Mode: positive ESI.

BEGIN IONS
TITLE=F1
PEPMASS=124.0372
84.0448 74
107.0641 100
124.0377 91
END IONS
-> Tentative composition C4H7NNaO2+. This scan alone may not settle the call. tR 436 s.

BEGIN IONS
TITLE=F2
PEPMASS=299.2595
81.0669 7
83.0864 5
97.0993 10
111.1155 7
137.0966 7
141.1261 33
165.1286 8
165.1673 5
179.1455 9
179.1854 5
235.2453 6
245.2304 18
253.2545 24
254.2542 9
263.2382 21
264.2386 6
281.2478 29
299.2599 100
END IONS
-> Composition C18H35O3+; not identified further. This scan alone may not settle the call. tR 338 s.

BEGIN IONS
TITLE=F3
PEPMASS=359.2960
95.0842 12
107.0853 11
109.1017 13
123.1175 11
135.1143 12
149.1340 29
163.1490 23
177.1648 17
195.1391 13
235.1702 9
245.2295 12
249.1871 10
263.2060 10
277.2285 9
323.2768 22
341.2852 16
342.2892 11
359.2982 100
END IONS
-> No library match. No formula scored well. Neutral losses: H2O to 341.2852. By mass alone: 163.1490 C12H19+, 123.1175 C9H15+, 109.1017 C8H13+, 107.0853 C8H11+. tR 304 s.

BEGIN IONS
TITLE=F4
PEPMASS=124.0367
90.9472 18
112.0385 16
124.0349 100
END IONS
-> Tentative composition C4H7NNaO2+. This scan alone may not settle the call. tR 462 s.

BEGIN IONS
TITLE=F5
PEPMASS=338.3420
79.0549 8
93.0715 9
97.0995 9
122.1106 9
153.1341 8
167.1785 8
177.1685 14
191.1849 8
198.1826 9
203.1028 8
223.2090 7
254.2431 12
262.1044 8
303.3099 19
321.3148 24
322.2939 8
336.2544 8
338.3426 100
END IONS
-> Tentative composition C22H44NO+. tR 470 s.

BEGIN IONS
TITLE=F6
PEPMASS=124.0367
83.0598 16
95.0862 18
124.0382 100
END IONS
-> Tentative composition C4H7NNaO2+. This scan alone may not settle the call. tR 461 s.

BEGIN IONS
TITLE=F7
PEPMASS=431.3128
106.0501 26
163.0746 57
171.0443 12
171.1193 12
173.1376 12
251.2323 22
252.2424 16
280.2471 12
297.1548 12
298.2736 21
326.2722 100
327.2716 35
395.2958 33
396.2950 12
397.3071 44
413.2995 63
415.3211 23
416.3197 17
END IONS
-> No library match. No formula scored well. By mass alone: 106.0501 C3H8NO3+. tR 291 s.

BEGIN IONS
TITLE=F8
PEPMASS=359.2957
81.0695 9 C6H9+
95.0848 8 C7H11+
107.0849 5 C8H11+
109.1013 8 C8H13+
121.1023 6
135.1181 12
149.1319 11 C11H17+
163.1477 16 C12H19+
177.1643 8 C13H21+
181.1238 6
195.1382 13 C12H19O2+
203.1797 5 C15H23+
209.1562 9
249.1844 10 C16H25O2+
263.1989 7 C17H27O2+ loss of C7H12
323.2727 10 C24H35+ loss of 2 H2O
341.2881 12
359.2959 100 precursor
END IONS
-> [M+H-H2O]+ of C24H40O3; best candidate, uncertain: Lithocholic acid, CC(CCC(=O)O)C1CCC2C3CCC4CC(O)CCC4(C)C3CCC12C. Estimated probability 0.52. tR 312 s.
Possible structures for C24H40O3 [M+H-H2O]+ (probability): Lithocholic acid, CC(CCC(=O)O)C1CCC2C3CCC4CC(O)CCC4(C)C3CCC12C: 52%; CC(CCC(=O)O)C1CCC2C3CCC4(O)CCCCC4(C)C3CCC12C: 4%; CC(CCC(=O)O)C1CCC2C3CCC4CCCC(O)C4(C)C3CCC12C: 4%; something else: 40%

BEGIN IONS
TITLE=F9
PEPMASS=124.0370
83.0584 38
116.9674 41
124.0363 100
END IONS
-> Tentative composition C4H7NNaO2+. This scan alone may not settle the call. tR 479 s.

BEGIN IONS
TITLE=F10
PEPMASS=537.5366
87.0810 2
186.9756 2
218.9930 3
264.9799 2
281.2459 3
281.2954 37 C18H37N2+
282.2808 94 C18H36NO+
283.2894 9
283.3228 2
284.2952 3
299.3094 100
299.3465 5
300.3059 15
301.2978 3
449.1078 2
535.1810 3
537.5365 77 precursor
END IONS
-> Composition C34H69N2O2+; not identified further. This scan alone may not settle the call. Estimated probability 0.98. tR 447 s.

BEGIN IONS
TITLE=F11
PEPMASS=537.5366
113.0954 2
281.2969 29
282.2792 100 C18H36NO+
283.2884 18
299.3085 73
300.3062 11
301.3180 3
519.5231 4
537.5363 83 precursor
END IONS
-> Tentatively N-[2-(hexadecanoylamino)ethyl]hexadecanamide, CCCCCCCCCCCCCCCC(=O)NCCNC(=O)CCCCCCCCCCCCCCC or a related isomer (C34H68N2O2, [M+H]+). This scan alone may not settle the call. Estimated probability 0.63. tR 449 s.
Possible structures for C34H68N2O2 [M+H]+ (probability): N-[2-(hexadecanoylamino)ethyl]hexadecanamide, CCCCCCCCCCCCCCCC(=O)NCCNC(=O)CCCCCCCCCCCCCCC: 63%; something else: 37%

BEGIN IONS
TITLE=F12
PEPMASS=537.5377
94.0279 2
227.0027 3
265.0762 2
265.1455 2
275.0177 2
281.2973 33
282.2804 57 C18H36NO+
283.2825 24
296.0869 2
297.1966 2
299.3072 77 C18H39N2O+
300.3119 16
302.2662 2
327.0443 2
519.5270 4 C34H67N2O+ loss of H2O
533.9132 2
535.2567 3
537.5364 100 precursor
END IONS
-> Tentatively N-[2-(hexadecanoylamino)ethyl]hexadecanamide, CCCCCCCCCCCCCCCC(=O)NCCNC(=O)CCCCCCCCCCCCCCC or a related isomer (C34H68N2O2, [M+H]+). Class: Fatty Acyls. This scan alone may not settle the call. Estimated probability 0.61. tR 446 s.
Possible structures for C34H68N2O2 [M+H]+ (probability): N-[2-(hexadecanoylamino)ethyl]hexadecanamide, CCCCCCCCCCCCCCCC(=O)NCCNC(=O)CCCCCCCCCCCCCCC: 61%; something else: 39%

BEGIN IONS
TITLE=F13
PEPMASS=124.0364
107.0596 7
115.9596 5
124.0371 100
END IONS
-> Tentative composition C4H7NNaO2+. This scan alone may not settle the call. tR 463 s.

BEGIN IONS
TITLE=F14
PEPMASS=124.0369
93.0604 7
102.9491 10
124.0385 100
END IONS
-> Tentative composition C4H7NNaO2+. This scan alone may not settle the call. tR 462 s.

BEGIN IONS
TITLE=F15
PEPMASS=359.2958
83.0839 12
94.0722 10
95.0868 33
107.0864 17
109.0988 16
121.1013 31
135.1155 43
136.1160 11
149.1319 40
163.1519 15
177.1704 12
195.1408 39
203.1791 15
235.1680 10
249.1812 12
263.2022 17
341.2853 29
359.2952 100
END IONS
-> Composition C24H39O2+; not identified further. This scan alone may not settle the call. tR 303 s.

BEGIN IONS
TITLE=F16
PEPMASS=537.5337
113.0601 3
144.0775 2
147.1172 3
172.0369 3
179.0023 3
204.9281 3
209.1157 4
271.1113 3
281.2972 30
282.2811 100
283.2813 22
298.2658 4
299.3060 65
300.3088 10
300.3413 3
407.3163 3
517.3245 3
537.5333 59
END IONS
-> Composition C34H69N2O2+; not identified further. This scan alone may not settle the call. tR 448 s.

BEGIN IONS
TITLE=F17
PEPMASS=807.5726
193.1245 9
218.0783 7
357.8267 8
413.2702 100 C26H37O4+
414.2692 32
415.2851 84 C26H39O4+
416.2802 22
416.3241 10
419.2364 9
428.2320 7
428.9232 7
433.2971 37 C26H41O5+
467.2647 9 C25H39O8+
494.4453 9
575.1517 8
607.4144 9 C33H60NaO8+
610.4248 8
674.3652 8
END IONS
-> Tentative composition C48H80NaO8+. Estimated probability 0.82. tR 254 s.

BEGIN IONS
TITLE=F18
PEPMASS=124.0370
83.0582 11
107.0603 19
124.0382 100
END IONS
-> Tentative composition C4H7NNaO2+. This scan alone may not settle the call. tR 478 s.

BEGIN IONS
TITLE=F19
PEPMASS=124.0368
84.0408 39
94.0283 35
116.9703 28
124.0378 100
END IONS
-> Tentative composition C4H7NNaO2+. tR 481 s.

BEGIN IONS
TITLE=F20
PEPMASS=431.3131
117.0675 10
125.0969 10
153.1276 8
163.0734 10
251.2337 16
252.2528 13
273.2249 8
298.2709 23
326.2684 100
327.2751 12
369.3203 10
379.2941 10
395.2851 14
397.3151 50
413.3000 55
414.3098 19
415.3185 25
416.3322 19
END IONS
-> Tentative composition C27H43O4+. This scan alone may not settle the call. Much of the strong signal is not assigned to this ion. tR 285 s.

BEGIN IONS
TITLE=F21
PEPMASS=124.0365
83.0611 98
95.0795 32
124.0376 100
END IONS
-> Tentative composition C4H7NNaO2+. This scan alone may not settle the call. tR 472 s.

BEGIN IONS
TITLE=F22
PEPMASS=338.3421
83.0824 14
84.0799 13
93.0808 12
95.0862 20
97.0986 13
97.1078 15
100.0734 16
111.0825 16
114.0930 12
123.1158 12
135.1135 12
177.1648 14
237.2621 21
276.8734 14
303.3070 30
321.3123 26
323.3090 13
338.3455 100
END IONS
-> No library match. No formula scored well. By mass alone: 95.0862 C7H11+, 84.0799 C5H10N+. tR 469 s.

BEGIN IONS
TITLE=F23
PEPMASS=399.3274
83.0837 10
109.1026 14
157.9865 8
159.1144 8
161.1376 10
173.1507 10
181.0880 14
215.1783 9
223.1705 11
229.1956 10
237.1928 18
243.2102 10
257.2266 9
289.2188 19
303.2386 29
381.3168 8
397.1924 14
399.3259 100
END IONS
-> Composition C27H43O2+; not identified further. This scan alone may not settle the call. tR 316 s.

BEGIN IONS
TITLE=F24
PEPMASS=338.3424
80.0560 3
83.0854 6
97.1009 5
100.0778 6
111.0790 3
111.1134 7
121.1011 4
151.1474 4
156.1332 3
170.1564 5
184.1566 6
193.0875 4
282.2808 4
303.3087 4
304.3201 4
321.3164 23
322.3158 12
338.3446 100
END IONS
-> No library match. No formula scored well. Neutral losses: NH3 to 321.3164, C4H8 to 282.2808. By mass alone: 151.1474 C11H19+, 121.1011 C9H13+, 97.1009 C7H13+, 83.0854 C6H11+. tR 469 s.

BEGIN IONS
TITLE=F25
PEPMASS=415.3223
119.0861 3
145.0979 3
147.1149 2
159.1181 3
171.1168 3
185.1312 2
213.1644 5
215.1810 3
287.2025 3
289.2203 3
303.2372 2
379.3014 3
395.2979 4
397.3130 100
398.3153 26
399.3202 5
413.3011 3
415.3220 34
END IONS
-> Composition C27H43O3+; not identified further. This scan alone may not settle the call. tR 256 s.
